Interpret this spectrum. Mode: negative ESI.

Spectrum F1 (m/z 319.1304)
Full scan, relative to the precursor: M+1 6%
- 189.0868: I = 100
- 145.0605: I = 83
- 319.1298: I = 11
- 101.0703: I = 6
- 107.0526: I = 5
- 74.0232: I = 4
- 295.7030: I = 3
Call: Tentative composition C16H19N2O5-. This ion alone may not settle the call. Confidence 0.67. Elutes at 8.8 min. Collision energy 30.
Assigned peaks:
- m/z 101.0703 C4H9N2O-
- m/z 145.0605 C5H9N2O3-
- m/z 189.0868 C7H13N2O4-
- m/z 319.1298 C16H19N2O5- precursor

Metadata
Source: Homo sapiens
Instrument: Thermo Q Exactive Plus Orbitrap
This injection: method: HILIC, negative mode; material: jejunum lumen supernatant; time: time point 19; factor: Time point 19
Dataset: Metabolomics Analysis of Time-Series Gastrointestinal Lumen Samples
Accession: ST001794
